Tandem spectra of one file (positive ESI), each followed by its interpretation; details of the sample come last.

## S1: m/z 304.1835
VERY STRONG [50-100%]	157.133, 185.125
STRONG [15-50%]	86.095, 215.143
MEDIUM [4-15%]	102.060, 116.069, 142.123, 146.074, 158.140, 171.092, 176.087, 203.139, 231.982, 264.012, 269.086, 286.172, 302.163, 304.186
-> Mass differences fit H2O to 286.172. Retention 0.9 min.

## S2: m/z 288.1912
VERY STRONG [50-100%]	213.158 [C11H21N2O2+]
STRONG [15-50%]	86.095 [C5H12N+], 185.166, 189.122 [C8H17N2O3+], 288.192 [C13H26N3O4+ (precursor)]
MEDIUM [4-15%]	86.034, 141.087, 151.078, 158.018, 225.072, 229.077, 230.132, 233.146, 247.023, 254.060, 259.239, 266.916, 272.126
-> Ion formula probably C13H26N3O4+. Estimated probability 0.60. Retention 1.2 min.
Candidates for C13H25N3O4 [M+H]+, with the chance of each: Val-Ile-Gly, CCC(C)C(NC(=O)C(N)C(C)C)C(=O)NCC(=O)O: 10%; Val-Leu-Gly, CC(C)CC(NC(=O)C(N)C(C)C)C(=O)NCC(=O)O: 9%; Ile-Val-Gly, CCC(C)C(N)C(=O)NC(C(=O)NCC(=O)O)C(C)C: 4%; CCCC(N)C(=O)NC(CC(C)C)C(=O)NCC(=O)O (in silico): 4%; none of these: 73%

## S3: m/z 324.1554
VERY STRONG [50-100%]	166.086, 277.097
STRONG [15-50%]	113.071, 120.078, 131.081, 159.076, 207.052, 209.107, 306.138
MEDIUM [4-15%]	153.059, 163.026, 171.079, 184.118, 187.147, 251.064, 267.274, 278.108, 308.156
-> Composition C15H22N3O5+; not identified further. A better scan would help confirm this. Retention 1.9 min.

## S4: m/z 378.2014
VERY STRONG [50-100%]	116.070 [C5H10NO2+], 136.075 [C8H10NO+], 235.144 [C13H19N2O2+], 263.137 [C14H19N2O3+]
STRONG [15-50%]	378.197 [C19H28N3O5+ (precursor)]
MEDIUM [4-15%]	117.070 [C9H9+], 119.048 [C8H7O+], 130.093, 219.012, 222.097, 236.148, 257.115, 264.145 [C14H20N2O3+•], 303.795, 329.206, 337.024, 356.152, 360.129
-> Likely Tyr-Val-Pro, CC(C)C(NC(=O)C(N)Cc1ccc(O)cc1)C(=O)N1CCCC1C(=O)O or a close isomer (C19H27N3O5, [M+H]+). Likely class: Carboxylic acids and derivatives. Estimated probability 0.74. Retention 2.1 min.
Candidates for C19H27N3O5 [M+H]+, with the chance of each: Tyr-Val-Pro, CC(C)C(NC(=O)C(N)Cc1ccc(O)cc1)C(=O)N1CCCC1C(=O)O: 74%; none of these: 26%

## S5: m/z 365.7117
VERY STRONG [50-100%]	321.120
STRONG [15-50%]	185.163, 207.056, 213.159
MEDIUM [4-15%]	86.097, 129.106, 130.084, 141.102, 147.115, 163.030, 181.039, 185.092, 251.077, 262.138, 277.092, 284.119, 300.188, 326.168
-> Small ions: 141.102 C7H13N2O+. Retention 2.1 min.

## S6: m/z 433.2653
VERY STRONG [50-100%]	173.127 [C8H17N2O2+], 201.125 [C12H15N3+•], 233.148 [C10H21N2O4+], 314.206 [C15H28N3O4+]
STRONG [15-50%]	86.097 [C5H12N+], 136.071 [C3H10N3O3+], 174.133, 234.148 [C14H20NO2+], 433.263 [C19H37N4O7+ (precursor)]
MEDIUM [4-15%]	116.070 [C5H10NO2+], 135.044 [C8H7O2+], 213.160 [C11H21N2O2+], 290.990, 314.140, 346.068, 390.098, 415.269, 431.167
-> Ion formula probably C19H37N4O7+. Estimated probability 0.58. Retention 2.2 min.

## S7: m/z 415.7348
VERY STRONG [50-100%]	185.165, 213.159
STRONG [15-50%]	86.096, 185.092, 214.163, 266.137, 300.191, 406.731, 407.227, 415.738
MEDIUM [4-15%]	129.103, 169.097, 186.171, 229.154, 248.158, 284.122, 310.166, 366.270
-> Small ions: 129.103 C6H13N2O+, 86.096 C5H12N+. Often a marker: 86.096 (leucine or isoleucine immonium); isomers are possible. Retention 2.2 min.

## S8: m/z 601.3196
VERY STRONG [50-100%]	302.134 [C12H20N3O6+], 601.319 [C26H45N6O10+ (precursor)]
STRONG [15-50%]	169.098, 303.138
MEDIUM [4-15%]	139.080, 156.126, 185.095 [C13H13O+], 185.162, 201.122 [C9H17N2O3+], 205.077 [C14H9N2+], 213.159 [C11H21N2O2+], 214.114, 256.131, 380.276 [C17H38N3O6+], 389.112, 468.277 [C21H42NO10+], 583.304 [C26H43N6O9+], 599.198
-> Ion formula probably C26H45N6O10+. Estimated probability 0.60. Retention 2.2 min.
Candidates for C26H44N6O10 [M+H]+, with the chance of each: CC(C)CC(NC(=O)C(N)C(C)C)C(=O)NC(CO)C(=O)N1CCCC1C(=O)NC(C)C(=O)NC(CC(=O)O)C(=O)O: 15%; CCC(C)C(N)C(=O)NC(C(=O)NC(CO)C(=O)N1CCCC1C(=O)NCC(=O)NC(CCC(=O)O)C(=O)O)C(C)C (in silico): 3%; none of these: 82%

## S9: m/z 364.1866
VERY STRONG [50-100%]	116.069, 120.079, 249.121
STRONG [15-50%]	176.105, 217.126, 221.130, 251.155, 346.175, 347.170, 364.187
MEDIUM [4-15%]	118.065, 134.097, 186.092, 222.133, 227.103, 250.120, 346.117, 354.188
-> Mass differences fit H2O to 346.175. Small ions: 118.065 C8H8N+. Retention 2.3 min.

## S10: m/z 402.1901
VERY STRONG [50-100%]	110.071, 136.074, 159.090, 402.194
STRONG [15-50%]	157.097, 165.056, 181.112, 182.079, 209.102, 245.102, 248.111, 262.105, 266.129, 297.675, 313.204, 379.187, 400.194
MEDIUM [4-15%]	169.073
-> No confident match or formula. Retention 2.3 min.

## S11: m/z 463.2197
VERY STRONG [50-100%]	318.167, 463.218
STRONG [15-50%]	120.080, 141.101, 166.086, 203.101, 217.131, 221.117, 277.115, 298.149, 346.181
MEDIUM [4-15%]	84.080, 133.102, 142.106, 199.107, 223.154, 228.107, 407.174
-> Small ions: 120.080 C8H10N+, 84.080 C5H10N+. Often a marker: 120.080 (phenylalanine immonium), 84.080 (lysine or pipecolate immonium); isomers are possible. Retention 2.4 min.

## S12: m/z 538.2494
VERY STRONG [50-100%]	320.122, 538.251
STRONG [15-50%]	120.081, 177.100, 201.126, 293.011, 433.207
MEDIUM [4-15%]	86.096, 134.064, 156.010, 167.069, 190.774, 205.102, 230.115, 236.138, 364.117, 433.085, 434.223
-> Small ions: 120.081 C8H10N+, 86.096 C5H12N+. Often a marker: 120.081 (phenylalanine immonium), 86.096 (leucine or isoleucine immonium); isomers are possible. Retention 2.5 min.

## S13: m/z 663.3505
VERY STRONG [50-100%]	302.148 [C16H20N3O3+], 663.345 [C35H47N6O7+ (precursor)]
STRONG [15-50%]	303.154, 465.212 [C25H29N4O5+]
MEDIUM [4-15%]	89.058, 133.085, 136.075 [C8H10NO+], 171.149 [C9H19N2O+], 188.070 [C11H10NO2+], 199.145, 205.095, 302.112 [C15H16N3O4+], 304.152, 466.225
WEAK [0-4%]	187.086, 233.126, 323.155, 449.691
-> Likely Tynorphin, CC(C)C(N)C(=O)NC(C(=O)NC(Cc1ccc(O)cc1)C(=O)N1CCCC1C(=O)NC(Cc1c[nH]c2ccccc12)C(=O)O)C(C)C or a close isomer (C35H46N6O7, [M+H]+). Likely class: Polypeptides. Estimated probability 0.72. Retention 3.3 min.
Candidates for C35H46N6O7 [M+H]+, with the chance of each: Tynorphin, CC(C)C(N)C(=O)NC(C(=O)NC(Cc1ccc(O)cc1)C(=O)N1CCCC1C(=O)NC(Cc1c[nH]c2ccccc12)C(=O)O)C(C)C: 72%; none of these: 28%

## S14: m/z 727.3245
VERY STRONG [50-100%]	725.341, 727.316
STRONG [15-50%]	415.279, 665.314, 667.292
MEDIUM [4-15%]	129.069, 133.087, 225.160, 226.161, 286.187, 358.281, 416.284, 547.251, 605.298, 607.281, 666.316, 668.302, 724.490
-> Small ions: 129.069 C10H9+. Retention 5.5 min.

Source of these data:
Organism or sample type: Homo sapiens
Acquired on: maXis
Study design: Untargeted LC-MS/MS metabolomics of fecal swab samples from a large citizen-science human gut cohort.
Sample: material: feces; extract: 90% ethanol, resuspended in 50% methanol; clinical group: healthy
Title: AmericanGut3K dataset
